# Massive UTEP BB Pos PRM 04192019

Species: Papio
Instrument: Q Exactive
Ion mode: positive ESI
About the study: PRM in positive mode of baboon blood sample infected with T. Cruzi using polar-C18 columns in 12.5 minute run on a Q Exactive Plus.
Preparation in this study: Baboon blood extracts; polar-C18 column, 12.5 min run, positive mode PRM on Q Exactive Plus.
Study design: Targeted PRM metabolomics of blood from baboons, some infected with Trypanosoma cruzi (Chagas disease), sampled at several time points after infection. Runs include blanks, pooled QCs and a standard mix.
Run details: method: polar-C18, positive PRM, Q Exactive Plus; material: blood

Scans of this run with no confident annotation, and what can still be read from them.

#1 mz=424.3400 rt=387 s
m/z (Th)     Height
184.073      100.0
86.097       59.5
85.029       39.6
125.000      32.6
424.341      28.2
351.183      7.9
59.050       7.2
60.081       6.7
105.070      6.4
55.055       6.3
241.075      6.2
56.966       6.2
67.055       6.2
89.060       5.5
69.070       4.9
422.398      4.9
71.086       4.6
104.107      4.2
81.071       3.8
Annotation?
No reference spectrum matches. No confident formula. Low-mass fragments fit 105.070 C8H9+, 89.060 C4H9O2+, 86.097 C5H12N+, 85.029 C4H5O2+, 67.055 C5H7+, 60.081 C3H10N+, 59.050 C3H7O+, 55.055 C4H7+.

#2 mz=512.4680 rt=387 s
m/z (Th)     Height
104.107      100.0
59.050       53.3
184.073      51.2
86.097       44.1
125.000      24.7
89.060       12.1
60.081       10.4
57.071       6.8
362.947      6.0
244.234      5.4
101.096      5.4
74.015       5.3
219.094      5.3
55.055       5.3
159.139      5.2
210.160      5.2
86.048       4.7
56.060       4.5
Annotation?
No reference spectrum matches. No confident formula. Low-mass fragments fit 104.107 C5H14NO+, 89.060 C4H9O2+, 86.097 C5H12N+, 60.081 C3H10N+, 59.050 C3H7O+, 57.071 C4H9+, 55.055 C4H7+.

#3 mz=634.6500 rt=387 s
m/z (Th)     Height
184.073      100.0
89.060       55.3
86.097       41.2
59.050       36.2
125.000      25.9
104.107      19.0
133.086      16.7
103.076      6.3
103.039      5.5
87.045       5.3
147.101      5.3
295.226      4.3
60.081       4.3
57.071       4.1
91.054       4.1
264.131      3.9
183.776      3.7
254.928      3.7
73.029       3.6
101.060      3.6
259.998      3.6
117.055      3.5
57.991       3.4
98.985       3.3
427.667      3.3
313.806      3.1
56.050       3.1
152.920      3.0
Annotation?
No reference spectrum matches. No confident formula. Low-mass fragments fit 104.107 C5H14NO+, 103.039 C4H7O3+, 89.060 C4H9O2+, 87.045 C4H7O2+, 86.097 C5H12N+, 59.050 C3H7O+.

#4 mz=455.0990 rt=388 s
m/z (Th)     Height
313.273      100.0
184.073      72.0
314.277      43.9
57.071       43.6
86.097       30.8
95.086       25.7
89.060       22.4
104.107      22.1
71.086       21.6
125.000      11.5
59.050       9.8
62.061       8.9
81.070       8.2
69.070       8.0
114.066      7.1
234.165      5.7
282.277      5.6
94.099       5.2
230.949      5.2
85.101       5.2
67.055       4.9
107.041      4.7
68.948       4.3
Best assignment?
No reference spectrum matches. No confident formula. Low-mass fragments fit 104.107 C5H14NO+, 95.086 C7H11+, 89.060 C4H9O2+, 86.097 C5H12N+, 85.101 C6H13+, 81.070 C6H9+, 71.086 C5H11+, 69.070 C5H9+, 62.061 C2H8NO+, 59.050 C3H7O+, 57.071 C4H9+.

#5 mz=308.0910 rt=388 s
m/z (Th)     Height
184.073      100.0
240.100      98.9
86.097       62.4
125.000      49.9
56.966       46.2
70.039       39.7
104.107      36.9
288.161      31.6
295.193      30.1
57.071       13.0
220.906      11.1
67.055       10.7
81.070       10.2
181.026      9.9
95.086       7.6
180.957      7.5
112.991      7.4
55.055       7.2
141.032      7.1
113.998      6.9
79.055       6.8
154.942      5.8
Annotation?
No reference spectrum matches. Formula candidates: C13H15ClN5O2+, score 0.09. Low-mass fragments fit 104.107 C5H14NO+, 95.086 C7H11+, 86.097 C5H12N+, 81.070 C6H9+, 79.055 C6H7+, 70.039 C2H4N3+, 67.055 C5H7+, 57.071 C4H9+, 55.055 C4H7+.

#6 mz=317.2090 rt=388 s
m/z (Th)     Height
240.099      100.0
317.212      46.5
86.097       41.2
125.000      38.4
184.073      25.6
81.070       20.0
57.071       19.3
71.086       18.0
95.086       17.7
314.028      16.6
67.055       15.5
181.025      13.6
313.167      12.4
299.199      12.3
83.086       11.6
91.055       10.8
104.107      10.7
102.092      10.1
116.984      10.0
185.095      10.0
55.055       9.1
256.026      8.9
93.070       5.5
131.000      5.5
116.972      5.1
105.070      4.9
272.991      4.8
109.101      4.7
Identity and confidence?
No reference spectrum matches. No confident formula. Precursor loses H2O to 299.199. Low-mass fragments fit 104.107 C5H14NO+, 95.086 C7H11+, 93.070 C7H9+, 91.055 C7H7+, 86.097 C5H12N+, 83.086 C6H11+, 81.070 C6H9+, 71.086 C5H11+, 67.055 C5H7+, 57.071 C4H9+, 55.055 C4H7+.

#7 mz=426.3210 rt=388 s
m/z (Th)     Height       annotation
89.060       100.0
59.050       65.7         C3H7O+
57.071       34.4         C4H9+
145.122      22.1         C8H17O2+
184.073      21.5
133.086      20.6
55.055       19.5         C4H7+
101.096      19.1         C6H13O+
103.076      15.5         C5H11O2+
87.044       13.1         C4H7O2+
86.097       11.8
189.148      10.3         C10H21O3+
101.060      9.4          C5H9O2+
87.081       9.0          C5H11O+
191.127      8.8          C9H19O4+
159.138      8.4          C9H19O2+
90.064       8.0
147.102      6.6          C7H15O3+
73.029       5.4          C3H5O2+
69.070       5.0          C5H9+
83.086       4.9          C6H11+
203.165      4.8          C11H23O3+
104.107      4.7
125.000      4.3
177.113      3.6
131.107      3.5
71.073       3.1
Which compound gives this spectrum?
Tentative composition C24H44NO5+. This scan alone may not settle the call. Estimated probability 0.82.

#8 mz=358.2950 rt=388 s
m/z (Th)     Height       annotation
291.195      100.0
273.184      83.1
93.070       50.9         C7H9+
121.101      50.6         C9H13+
81.070       48.1         C6H9+
323.221      46.6
309.205      45.4
67.055       38.5         C5H7+
79.055       37.4         C6H7+
95.086       37.2         C7H11+
135.117      32.7         C10H15+
107.086      30.9         C8H11+
263.200      30.8         C17H27O2+ loss of C3H13NO2
305.211      30.5
255.174      22.5
131.086      19.9         C10H11+
91.055       19.4         C7H7+
133.101      19.3         C10H13+
145.101      18.8         C11H13+
105.070      17.2         C8H9+
119.086      17.0         C9H11+
147.117      14.1         C11H15+
109.101      13.5         C8H13+
287.200      13.5
175.112      11.7         C12H15O+
227.179      10.9         C17H23+
69.070       10.6         C5H9+
55.055       10.2         C4H7+
Which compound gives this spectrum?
Composition C20H40NO4+; not identified further. This scan alone may not settle the call. Estimated probability 0.91.

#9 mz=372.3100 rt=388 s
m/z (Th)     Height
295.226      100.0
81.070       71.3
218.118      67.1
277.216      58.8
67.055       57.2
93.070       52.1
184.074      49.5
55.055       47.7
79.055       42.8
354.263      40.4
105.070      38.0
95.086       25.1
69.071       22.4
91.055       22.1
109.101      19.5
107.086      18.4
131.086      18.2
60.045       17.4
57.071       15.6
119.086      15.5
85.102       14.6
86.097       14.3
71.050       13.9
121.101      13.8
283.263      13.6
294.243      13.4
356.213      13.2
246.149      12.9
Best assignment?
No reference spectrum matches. No confident formula. Low-mass fragments fit 131.086 C10H11+, 121.101 C9H13+, 119.086 C9H11+, 109.101 C8H13+, 107.086 C8H11+, 105.070 C8H9+, 95.086 C7H11+, 93.070 C7H9+, 91.055 C7H7+, 86.097 C5H12N+, 85.102 C6H13+, 81.070 C6H9+, 79.055 C6H7+, 69.071 C5H9+, 67.055 C5H7+, 60.045 C2H6NO+, 57.071 C4H9+, 55.055 C4H7+.

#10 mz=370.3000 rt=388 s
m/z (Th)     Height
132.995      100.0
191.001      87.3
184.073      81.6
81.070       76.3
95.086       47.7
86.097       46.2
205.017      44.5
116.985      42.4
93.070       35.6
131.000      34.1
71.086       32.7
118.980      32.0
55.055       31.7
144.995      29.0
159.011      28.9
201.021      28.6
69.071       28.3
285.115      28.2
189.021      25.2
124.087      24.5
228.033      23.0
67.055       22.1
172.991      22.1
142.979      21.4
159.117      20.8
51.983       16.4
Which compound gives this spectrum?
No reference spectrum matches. No confident formula. Low-mass fragments fit 95.086 C7H11+, 93.070 C7H9+, 86.097 C5H12N+, 81.070 C6H9+, 71.086 C5H11+, 69.071 C5H9+, 67.055 C5H7+, 55.055 C4H7+.

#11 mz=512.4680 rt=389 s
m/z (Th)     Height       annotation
104.107      100.0        C5H14NO+
86.097       30.6         C5H12N+
184.073      22.8
125.000      17.4
60.081       10.5         C3H10N+
59.050       4.9          C3H7O+
71.074       4.2
98.985       3.1
Annotation?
Tentative composition C31H62NO4+. The call may need more than this one scan. Estimated probability 0.53.

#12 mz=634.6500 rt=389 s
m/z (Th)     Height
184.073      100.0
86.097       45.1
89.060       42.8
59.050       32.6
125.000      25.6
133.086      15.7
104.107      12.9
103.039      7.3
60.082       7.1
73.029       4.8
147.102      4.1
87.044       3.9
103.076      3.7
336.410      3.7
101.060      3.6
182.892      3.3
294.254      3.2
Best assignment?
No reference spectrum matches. No confident formula. Low-mass fragments fit 104.107 C5H14NO+, 103.039 C4H7O3+, 89.060 C4H9O2+, 86.097 C5H12N+, 60.082 C3H10N+, 59.050 C3H7O+.

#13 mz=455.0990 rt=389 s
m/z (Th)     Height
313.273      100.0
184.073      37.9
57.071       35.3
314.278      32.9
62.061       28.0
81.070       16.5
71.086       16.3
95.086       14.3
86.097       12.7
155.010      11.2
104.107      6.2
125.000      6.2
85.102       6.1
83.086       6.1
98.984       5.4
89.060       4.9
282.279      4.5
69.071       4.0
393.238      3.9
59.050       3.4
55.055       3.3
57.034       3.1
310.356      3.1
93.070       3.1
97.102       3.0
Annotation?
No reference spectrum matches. No confident formula. Low-mass fragments fit 104.107 C5H14NO+, 95.086 C7H11+, 86.097 C5H12N+, 85.102 C6H13+, 83.086 C6H11+, 81.070 C6H9+, 71.086 C5H11+, 62.061 C2H8NO+, 57.071 C4H9+.

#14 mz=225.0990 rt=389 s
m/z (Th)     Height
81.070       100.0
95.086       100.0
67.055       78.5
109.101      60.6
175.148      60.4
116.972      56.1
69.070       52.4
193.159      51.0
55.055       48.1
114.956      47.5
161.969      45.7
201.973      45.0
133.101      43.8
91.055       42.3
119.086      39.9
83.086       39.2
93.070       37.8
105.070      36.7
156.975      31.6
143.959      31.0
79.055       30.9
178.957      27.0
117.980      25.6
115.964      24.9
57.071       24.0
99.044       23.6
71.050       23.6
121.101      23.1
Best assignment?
Likely inorganic or metal-containing ion. This scan alone may not settle the call. Estimated probability 0.78.

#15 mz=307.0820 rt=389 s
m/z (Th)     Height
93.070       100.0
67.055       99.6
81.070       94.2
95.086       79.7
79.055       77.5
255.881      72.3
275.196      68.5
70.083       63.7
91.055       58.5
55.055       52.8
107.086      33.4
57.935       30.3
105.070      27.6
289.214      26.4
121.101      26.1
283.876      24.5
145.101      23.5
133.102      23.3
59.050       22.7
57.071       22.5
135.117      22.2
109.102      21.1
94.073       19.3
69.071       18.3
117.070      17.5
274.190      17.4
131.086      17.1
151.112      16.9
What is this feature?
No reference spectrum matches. Formula candidates: C15H15O7+, score 0.23. Low-mass fragments fit 133.102 C10H13+, 109.102 C8H13+, 107.086 C8H11+, 105.070 C8H9+, 95.086 C7H11+, 93.070 C7H9+, 91.055 C7H7+, 81.070 C6H9+, 79.055 C6H7+, 69.071 C5H9+, 67.055 C5H7+, 59.050 C3H7O+, 57.071 C4H9+, 55.055 C4H7+.

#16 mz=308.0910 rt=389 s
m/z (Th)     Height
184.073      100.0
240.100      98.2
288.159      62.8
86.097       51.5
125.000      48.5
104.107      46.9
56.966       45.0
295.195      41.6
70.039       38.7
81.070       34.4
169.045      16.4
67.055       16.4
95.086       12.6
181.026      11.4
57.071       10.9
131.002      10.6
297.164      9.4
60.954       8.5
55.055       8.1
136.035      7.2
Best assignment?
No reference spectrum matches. No confident formula. Low-mass fragments fit 104.107 C5H14NO+, 95.086 C7H11+, 86.097 C5H12N+, 81.070 C6H9+, 70.039 C2H4N3+, 67.055 C5H7+, 57.071 C4H9+, 55.055 C4H7+.

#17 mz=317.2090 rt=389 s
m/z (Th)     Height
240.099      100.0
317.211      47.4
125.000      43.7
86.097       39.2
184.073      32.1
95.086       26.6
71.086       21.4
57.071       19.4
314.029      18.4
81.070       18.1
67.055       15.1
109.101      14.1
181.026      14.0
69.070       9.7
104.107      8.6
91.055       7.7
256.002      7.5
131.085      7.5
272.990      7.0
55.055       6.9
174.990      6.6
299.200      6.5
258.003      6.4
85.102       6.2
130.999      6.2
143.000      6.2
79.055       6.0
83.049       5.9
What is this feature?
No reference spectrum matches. No confident formula. Low-mass fragments fit 104.107 C5H14NO+, 95.086 C7H11+, 91.055 C7H7+, 86.097 C5H12N+, 85.102 C6H13+, 81.070 C6H9+, 79.055 C6H7+, 71.086 C5H11+, 69.070 C5H9+, 67.055 C5H7+, 57.071 C4H9+, 55.055 C4H7+.

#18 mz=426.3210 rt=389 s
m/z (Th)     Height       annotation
89.060       100.0
59.050       95.0         C3H7O+
57.071       46.1         C4H9+
133.086      28.1
101.096      20.6         C6H13O+
103.076      19.1         C5H11O2+
184.073      17.3
145.122      17.0         C8H17O2+
159.138      16.9         C9H19O2+
147.101      15.1         C7H15O3+
55.055       13.1         C4H7+
86.097       11.2         C5H12N+
101.060      11.1         C5H9O2+
87.045       10.8         C4H7O2+
73.029       10.3         C3H5O2+
203.164      9.8          C11H23O3+
191.128      8.8          C9H19O4+
73.066       4.9          C4H9O+
104.107      4.6          C5H14NO+
87.081       4.0
125.000      3.6
95.086       3.5
189.148      3.4
69.070       3.2
177.113      3.1
What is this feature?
Tentative composition C24H44NO5+. Estimated probability 0.70.

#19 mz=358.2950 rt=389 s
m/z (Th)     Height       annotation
323.221      100.0
273.184      83.1
305.211      71.5
81.070       57.0         C6H9+
93.070       54.4         C7H9+
291.195      54.3
121.101      48.0         C9H13+
95.086       41.4         C7H11+
67.055       39.4         C5H7+
79.055       38.6         C6H7+
287.200      36.0
107.086      34.3         C8H11+
135.117      32.0         C10H15+
255.174      29.0
145.101      23.7         C11H13+
133.101      23.1         C10H13+
105.070      22.6         C8H9+
91.055       22.3         C7H7+
131.086      21.3         C10H11+
147.117      20.3         C11H15+
119.086      19.1         C9H11+
175.111      17.6         C12H15O+
309.205      17.6
277.216      16.9         C18H29O2+ loss of C2H11NO2
161.096      14.6         C11H13O+
109.101      14.4         C8H13+
163.112      14.4         C11H15O+
263.200      14.1         C17H27O2+ loss of C3H13NO2
What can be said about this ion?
Composition C20H40NO4+; not identified further. This scan alone may not settle the call. Estimated probability 0.90.
